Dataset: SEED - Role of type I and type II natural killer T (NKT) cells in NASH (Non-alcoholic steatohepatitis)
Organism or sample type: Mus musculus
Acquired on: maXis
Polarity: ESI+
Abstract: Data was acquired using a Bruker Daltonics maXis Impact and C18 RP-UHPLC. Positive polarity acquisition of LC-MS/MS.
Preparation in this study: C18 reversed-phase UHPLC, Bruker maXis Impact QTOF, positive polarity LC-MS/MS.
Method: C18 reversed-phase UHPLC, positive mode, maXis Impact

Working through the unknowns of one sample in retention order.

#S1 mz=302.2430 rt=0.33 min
strong (>30%): 243.1695 [C12H23N2O3+ (loss of C3H9N)]
medium (5-30%): 84.0813 [C5H10N+] 138.0895 [C8H12NO+] 156.1015 [C8H14NO2+] 184.0961 197.1635 [C11H21N2O+] 199.1438 [C10H19N2O2+] 213.1231 215.1756 [C11H23N2O2+ (loss of C4H9NO)] 244.1731
weak (<5%): 112.1100
-> Tentative composition C15H32N3O3+. Estimated probability 0.64.

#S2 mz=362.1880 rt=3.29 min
strong (>30%): 120.0795 [C8H10N+] 260.0863 [C9H14N3O6+]
medium (5-30%): 84.0436 [C4H6NO+] 84.0802 [C5H10N+] 86.0977 103.0543 [C8H7+] 110.0710 [C5H8N3+] 111.0719 114.0639 117.0665 [C4H9N2O2+] 121.0828 129.1020 [C6H13N2O+] 130.0848 [C6H12NO2+] 136.0750 [C8H10NO+] 140.0771 143.1152 145.0597 [C5H9N2O3+] 147.1125 [C6H15N2O2+] 156.0750 [C6H10N3O2+] 159.0857 162.0703 162.0895 [C10H12NO+] 185.1650 [C10H21N2O+] 198.0841 210.0939 244.0901 [C9H14N3O5+]
weak (<5%): 203.0773
-> C15H28N3O7+; most likely C15H27N3O7 as [M+H]+. No structure assigned. A better scan would help confirm this. Estimated probability 0.84.

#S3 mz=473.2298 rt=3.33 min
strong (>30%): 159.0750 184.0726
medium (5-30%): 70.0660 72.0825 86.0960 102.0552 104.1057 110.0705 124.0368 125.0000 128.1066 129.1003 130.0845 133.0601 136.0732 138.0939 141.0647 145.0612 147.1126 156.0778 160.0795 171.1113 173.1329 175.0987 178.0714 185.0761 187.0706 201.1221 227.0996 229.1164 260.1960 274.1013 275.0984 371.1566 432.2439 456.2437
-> Fragments with one fitting formula: 104.1057 C5H14NO+, 102.0552 C4H8NO2+, 86.0960 C5H12N+, 70.0660 C4H8N+. No confident formula. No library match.

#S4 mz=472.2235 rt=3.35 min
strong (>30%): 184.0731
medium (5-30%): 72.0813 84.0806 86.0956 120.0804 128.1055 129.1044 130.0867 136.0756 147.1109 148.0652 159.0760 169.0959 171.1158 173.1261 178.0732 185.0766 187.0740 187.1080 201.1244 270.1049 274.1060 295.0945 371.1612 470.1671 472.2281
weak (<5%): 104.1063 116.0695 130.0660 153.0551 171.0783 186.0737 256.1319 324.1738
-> Fragments with one fitting formula: 147.1109 C6H15N2O2+, 130.0867 C6H12NO2+, 120.0804 C8H10N+, 86.0956 C5H12N+, 84.0806 C5H10N+, 72.0813 C4H10N+. No confident formula. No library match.

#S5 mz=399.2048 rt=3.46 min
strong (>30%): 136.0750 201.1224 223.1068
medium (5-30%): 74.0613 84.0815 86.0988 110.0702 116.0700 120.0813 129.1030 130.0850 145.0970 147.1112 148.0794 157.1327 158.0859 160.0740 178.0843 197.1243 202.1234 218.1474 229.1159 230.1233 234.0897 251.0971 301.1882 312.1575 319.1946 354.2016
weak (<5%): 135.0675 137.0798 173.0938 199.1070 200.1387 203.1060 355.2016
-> Fragments with one fitting formula: 147.1112 C6H15N2O2+, 129.1030 C6H13N2O+, 120.0813 C8H10N+, 116.0700 C5H10NO2+, 84.0815 C5H10N+. No confident formula. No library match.

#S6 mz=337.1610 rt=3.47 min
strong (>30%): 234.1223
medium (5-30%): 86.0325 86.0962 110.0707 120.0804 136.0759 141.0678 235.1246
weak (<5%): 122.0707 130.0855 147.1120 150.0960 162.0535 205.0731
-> Fragments with one fitting formula: 120.0804 C8H10N+, 86.0962 C5H12N+. No confident formula. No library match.

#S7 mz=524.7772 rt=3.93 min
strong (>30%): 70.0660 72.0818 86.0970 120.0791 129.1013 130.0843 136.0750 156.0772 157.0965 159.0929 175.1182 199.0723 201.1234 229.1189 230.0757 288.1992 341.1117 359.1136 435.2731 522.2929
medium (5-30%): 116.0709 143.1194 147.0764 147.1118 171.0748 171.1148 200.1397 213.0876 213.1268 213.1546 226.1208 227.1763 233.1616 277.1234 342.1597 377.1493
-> Fragments with one fitting formula: 116.0709 C5H10NO2+, 86.0970 C5H12N+, 72.0818 C4H10N+, 70.0660 C4H8N+. Possible markers: 86.0970 (leucine or isoleucine immonium), 70.0660 (proline immonium). No confident formula. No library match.

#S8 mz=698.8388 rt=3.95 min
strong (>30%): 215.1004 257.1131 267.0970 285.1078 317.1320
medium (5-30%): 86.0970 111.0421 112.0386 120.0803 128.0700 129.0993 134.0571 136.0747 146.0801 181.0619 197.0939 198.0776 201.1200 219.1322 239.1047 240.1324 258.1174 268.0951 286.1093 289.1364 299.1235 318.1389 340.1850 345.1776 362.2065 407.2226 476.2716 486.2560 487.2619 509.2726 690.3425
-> Fragments with one fitting formula: 146.0801 C6H12NO3+, 120.0803 C8H10N+, 86.0970 C5H12N+. Possible markers: 86.0970 (leucine or isoleucine immonium). No confident formula. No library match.

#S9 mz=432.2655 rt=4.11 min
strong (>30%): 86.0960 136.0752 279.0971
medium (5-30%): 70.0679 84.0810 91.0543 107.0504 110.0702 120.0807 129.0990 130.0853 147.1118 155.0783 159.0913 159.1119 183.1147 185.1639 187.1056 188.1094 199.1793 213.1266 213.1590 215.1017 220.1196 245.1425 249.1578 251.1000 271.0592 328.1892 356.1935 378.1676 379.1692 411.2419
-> Fragments with one fitting formula: 120.0807 C8H10N+, 91.0543 C7H7+, 86.0960 C5H12N+, 84.0810 C5H10N+. Possible markers: 120.0807 (phenylalanine immonium), 86.0960 (leucine or isoleucine immonium). No confident formula. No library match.

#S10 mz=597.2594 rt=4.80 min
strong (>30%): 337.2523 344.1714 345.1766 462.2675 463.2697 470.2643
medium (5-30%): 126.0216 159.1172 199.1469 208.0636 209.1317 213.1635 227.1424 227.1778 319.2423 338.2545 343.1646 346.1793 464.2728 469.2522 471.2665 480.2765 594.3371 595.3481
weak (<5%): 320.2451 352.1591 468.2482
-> Tentative composition C26H46NO10S2+. The selected precursor is its M+1 isotope peak. Estimated probability 0.58.

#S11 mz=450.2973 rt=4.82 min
strong (>30%): 110.0707 [C5H8N3+] 404.2926 [C23H38N3O3+ (loss of CH2O2)] 450.2974 [C24H40N3O5+ (precursor)]
medium (5-30%): 137.0580 149.1284 [C6H17N2O2+] 156.0766 [C6H10N3O2+] 369.0616 404.2278 405.2780 406.3071 [C23H40N3O3+ (loss of CO2)] 447.2721
weak (<5%): 95.0599 [C5H7N2+] 109.1073 195.1399
-> C24H40N3O5+; most likely C24H39N3O5 as [M+H]+. No structure assigned. Likely class: Carboxylic acids and derivatives. Estimated probability 0.77.

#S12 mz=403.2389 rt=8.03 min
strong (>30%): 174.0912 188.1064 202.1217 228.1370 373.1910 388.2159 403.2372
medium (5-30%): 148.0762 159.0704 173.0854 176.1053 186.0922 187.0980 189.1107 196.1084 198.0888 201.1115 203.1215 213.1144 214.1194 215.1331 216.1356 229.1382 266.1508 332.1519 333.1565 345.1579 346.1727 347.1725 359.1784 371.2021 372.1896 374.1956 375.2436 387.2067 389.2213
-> Formula candidates: C26H31N2O2+ (score 0.16, explains 86%). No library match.
